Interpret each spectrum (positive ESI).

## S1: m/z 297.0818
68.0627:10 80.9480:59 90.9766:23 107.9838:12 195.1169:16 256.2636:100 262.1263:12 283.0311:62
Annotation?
Likely metal adduct ion. This scan alone may not settle the call. Retention time: 7.6 min.

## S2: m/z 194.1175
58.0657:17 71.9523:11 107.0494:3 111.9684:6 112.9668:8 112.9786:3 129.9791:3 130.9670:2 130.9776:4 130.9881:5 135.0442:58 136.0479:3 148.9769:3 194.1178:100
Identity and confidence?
C11H16NO2+; most likely C11H16NO2 as [M]+. No structure assigned. Retention time: 7.4 min.
Peaks:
194.1178 precursor
135.0442 C8H7O2+ (C3H9N lost)
107.0494 C7H7O+ (C4H9NO lost)
58.0657 C3H8N+
Chance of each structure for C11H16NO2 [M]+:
(4-carboxyphenyl)methyl-trimethylazanium, C[N+](C)(C)Cc1ccc(C(=O)O)cc1: 0.48
(3-carboxyphenyl)methyl-trimethylazanium, C[N+](C)(C)Cc1cccc(C(=O)O)c1: 0.03
something else: 0.49

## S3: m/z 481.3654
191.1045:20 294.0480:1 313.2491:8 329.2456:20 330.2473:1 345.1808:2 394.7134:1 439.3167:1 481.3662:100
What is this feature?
C30H50NaO3+; most likely C30H50O3 as [M+Na]+. No structure assigned. Retention time: 7.3 min.
Peaks:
481.3662 precursor
329.2456 C20H34NaO2+
191.1045 C10H16NaO2+

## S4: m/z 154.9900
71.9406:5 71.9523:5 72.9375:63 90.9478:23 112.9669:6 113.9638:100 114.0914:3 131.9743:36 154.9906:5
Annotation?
Likely inorganic or metal-containing ion. Retention time: 7.4 min.

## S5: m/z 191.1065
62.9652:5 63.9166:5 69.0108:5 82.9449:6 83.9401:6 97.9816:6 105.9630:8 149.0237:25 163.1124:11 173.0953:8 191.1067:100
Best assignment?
C12H15O2+; most likely C12H14O2 as [M+H]+. No structure assigned. Retention time: 7.2 min.

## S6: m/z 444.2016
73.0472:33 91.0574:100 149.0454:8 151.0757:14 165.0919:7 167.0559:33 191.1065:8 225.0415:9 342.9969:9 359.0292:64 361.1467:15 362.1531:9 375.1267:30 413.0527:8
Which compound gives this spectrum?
Small ions: 165.0919 C10H13O2+. Formula: undetermined. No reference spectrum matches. Retention time: 7.5 min.

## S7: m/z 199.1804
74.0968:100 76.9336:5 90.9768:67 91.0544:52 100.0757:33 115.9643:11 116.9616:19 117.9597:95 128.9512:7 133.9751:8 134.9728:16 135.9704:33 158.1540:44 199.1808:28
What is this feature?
Ion formula probably C11H23N2O+. Retention time: 7.2 min.

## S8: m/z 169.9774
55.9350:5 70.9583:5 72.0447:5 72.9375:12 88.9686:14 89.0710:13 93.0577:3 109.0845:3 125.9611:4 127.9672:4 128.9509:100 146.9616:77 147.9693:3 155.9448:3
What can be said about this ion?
Likely inorganic or metal-containing ion. Retention time: 7.5 min.

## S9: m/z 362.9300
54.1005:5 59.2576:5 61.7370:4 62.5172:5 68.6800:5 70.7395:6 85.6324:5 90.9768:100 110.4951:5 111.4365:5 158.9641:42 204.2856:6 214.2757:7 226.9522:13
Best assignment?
Reads as salt cluster ion (C2H9O10SNa6+). Retention time: 7.3 min.

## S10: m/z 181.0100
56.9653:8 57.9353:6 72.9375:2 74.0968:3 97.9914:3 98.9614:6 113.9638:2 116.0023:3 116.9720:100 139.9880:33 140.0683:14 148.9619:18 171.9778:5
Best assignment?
Likely inorganic or metal-containing ion. Retention time: 7.3 min.

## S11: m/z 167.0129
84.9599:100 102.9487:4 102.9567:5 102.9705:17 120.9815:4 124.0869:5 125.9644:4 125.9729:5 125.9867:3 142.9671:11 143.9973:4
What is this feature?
Likely inorganic or metal-containing ion. Retention time: 7.3 min.

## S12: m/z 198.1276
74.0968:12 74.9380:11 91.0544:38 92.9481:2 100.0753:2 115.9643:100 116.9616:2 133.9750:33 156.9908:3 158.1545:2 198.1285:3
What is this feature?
Ion formula C14H16N+; adduct and structure open. Some main peaks are unassigned, so the spectrum may be mixed. Retention time: 7.1 min.

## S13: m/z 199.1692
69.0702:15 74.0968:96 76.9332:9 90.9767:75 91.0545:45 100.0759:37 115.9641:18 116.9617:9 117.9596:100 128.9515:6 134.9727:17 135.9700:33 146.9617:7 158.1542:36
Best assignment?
C12H23O2+; most likely C12H22O2 as [M+H]+. No structure assigned. Some main peaks are unassigned, so the spectrum may be mixed. Retention time: 7.2 min.

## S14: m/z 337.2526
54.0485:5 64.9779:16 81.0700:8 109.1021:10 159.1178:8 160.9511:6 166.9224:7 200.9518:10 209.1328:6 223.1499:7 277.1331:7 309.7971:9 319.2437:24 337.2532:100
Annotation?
Ion formula probably C24H33O+. This scan alone may not settle the call. Retention time: 7.1 min.

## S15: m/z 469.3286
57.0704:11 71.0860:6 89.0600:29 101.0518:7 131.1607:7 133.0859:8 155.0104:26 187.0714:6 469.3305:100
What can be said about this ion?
Ion formula probably C28H46NaO4+. This scan alone may not settle the call. Retention time: 7.1 min.
Peaks:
469.3305 precursor
71.0860 C5H11+
57.0704 C4H9+

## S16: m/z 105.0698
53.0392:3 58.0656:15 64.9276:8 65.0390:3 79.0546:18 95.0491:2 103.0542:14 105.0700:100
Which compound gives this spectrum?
Ion formula C8H9+; adduct and structure open. Retention time: 7.5 min.

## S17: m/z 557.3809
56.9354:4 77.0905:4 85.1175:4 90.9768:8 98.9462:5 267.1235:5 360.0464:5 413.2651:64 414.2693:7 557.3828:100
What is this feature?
Ion formula probably C32H54NaO6+. Retention time: 7.4 min.
Peaks:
557.3828 precursor
413.2651 C24H38NaO4+
267.1235 C14H19O5+

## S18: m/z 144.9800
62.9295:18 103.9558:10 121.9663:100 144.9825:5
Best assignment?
Likely inorganic or metal-containing ion. This scan alone may not settle the call. Retention time: 7.2 min.

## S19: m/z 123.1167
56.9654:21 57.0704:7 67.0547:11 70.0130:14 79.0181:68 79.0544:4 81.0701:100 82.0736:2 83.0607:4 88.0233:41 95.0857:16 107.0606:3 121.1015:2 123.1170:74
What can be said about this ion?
Ion formula probably C9H15+. Retention time: 7.5 min.

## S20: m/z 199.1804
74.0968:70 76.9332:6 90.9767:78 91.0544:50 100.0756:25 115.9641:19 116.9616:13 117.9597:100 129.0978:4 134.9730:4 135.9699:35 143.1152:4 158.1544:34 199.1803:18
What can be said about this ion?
Ion formula probably C11H23N2O+. Some main peaks are unassigned, so the spectrum may be mixed. Retention time: 7.7 min.

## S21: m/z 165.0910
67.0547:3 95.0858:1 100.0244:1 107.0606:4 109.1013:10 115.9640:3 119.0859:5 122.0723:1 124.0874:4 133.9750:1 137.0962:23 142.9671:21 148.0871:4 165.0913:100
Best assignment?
C10H13O2+; most likely C10H12O2 as [M+H]+. No structure assigned. Retention time: 7.1 min.
Peaks:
165.0913 precursor
137.0962 C9H13O+ (CO lost)
119.0859 C9H11+ (CH2O2 lost)
109.1013 C8H13+ (C2O2 lost)
95.0858 C7H11+ (C3H2O2 lost)
67.0547 C5H7+ (C5H6O2 lost)
Chance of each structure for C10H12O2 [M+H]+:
Duroquinone, CC1=C(C)C(=O)C(C)=C(C)C1=O: 0.37
CC1=C2CCC(C)C=C2OC1=O: 0.04
something else: 0.59

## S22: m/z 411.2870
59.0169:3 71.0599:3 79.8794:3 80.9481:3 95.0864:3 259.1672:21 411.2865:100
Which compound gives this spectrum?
C25H40NaO3+; most likely C25H40O3 as [M+Na]+. No structure assigned. Class: Prenol lipids. Retention time: 7.4 min.
Peaks:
411.2865 precursor
259.1672 C15H24NaO2+
95.0864 C7H11+
Chance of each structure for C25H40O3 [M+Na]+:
CCC1CC(CC)C2C3CC(CC3C(=O)OCOCC3(C)CC4CCC3C4)C12: 0.12
CCC1CC(CC)C2C3CC(CC3C(=O)OCOC3(CC)CC4CCC3C4)C12: 0.10
something else: 0.78

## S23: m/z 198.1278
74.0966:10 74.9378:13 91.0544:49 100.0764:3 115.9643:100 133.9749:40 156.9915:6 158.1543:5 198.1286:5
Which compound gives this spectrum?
Ion formula C14H16N+; adduct and structure open. Some main peaks are unassigned, so the spectrum may be mixed. Retention time: 7.6 min.

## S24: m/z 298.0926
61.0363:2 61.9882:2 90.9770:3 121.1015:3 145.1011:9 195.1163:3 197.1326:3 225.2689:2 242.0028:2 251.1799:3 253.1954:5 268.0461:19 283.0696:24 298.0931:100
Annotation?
Ion formula probably C13H16NO7+. This spectrum alone may not be enough to confirm it. Retention time: 7.1 min.
Peaks:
298.0931 precursor
283.0696 C12H13NO7+•
268.0461 C11H10NO7+ (C2H6 lost)
145.1011 C11H13+
121.1015 C9H13+
Chance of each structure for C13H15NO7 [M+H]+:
O=C(O)CC(O)C(=O)NC(Cc1ccc(O)cc1)C(=O)O: 0.10
O=C(CC(O)C(=O)O)NC(Cc1ccc(O)cc1)C(=O)O (in silico): 0.04
something else: 0.86

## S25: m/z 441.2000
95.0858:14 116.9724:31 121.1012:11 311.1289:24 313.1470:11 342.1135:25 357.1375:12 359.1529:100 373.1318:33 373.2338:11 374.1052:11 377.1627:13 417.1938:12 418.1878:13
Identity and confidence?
Small ions: 121.1012 C9H13+, 95.0858 C7H11+. Formula: undetermined. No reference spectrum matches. Retention time: 7.5 min.

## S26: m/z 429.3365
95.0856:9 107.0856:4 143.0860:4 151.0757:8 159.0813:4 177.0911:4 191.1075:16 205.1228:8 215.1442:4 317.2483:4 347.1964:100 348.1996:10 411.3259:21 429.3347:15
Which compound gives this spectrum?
Ion formula C28H45O3+; adduct and structure open. Some main peaks are unassigned, so the spectrum may be mixed. Retention time: 7.5 min.

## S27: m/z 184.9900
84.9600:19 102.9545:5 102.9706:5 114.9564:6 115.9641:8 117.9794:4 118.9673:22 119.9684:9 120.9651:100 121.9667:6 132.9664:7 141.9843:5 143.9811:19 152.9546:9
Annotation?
Likely inorganic or metal-containing ion. Retention time: 7.2 min.

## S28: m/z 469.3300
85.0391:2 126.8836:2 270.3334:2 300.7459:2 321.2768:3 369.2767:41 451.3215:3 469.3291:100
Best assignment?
C28H46NaO4+; most likely C28H46O4 as [M+Na]+. No structure assigned. Retention time: 7.6 min.
Peaks:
469.3291 precursor
369.2767 C23H38NaO2+
321.2768 C19H38NaO2+

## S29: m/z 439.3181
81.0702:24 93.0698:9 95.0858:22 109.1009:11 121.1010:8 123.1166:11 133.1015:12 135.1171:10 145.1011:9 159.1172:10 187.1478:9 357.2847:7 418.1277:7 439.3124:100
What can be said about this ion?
Small ions: 159.1172 C12H15+, 145.1011 C11H13+, 135.1171 C10H15+, 133.1015 C10H13+, 123.1166 C9H15+, 121.1010 C9H13+, 109.1009 C8H13+, 95.0858 C7H11+, 93.0698 C7H9+, 81.0702 C6H9+. Ranked ion formulas (unconfirmed): C22H48O6P+ (score 0.37, explains 83%); C24H43N2O5+ (score 0.10, explains 83%). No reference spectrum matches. Retention time: 7.3 min.

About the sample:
Source: Rattus norvegicus
Acquired on: Q Exactive
Preparation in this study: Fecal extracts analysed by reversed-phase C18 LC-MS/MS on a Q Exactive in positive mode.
Material: feces
Treatment: control diet
Setting: chronic disruption of rhythms
Dataset: ONR Primary - Rat - fecal
MassIVE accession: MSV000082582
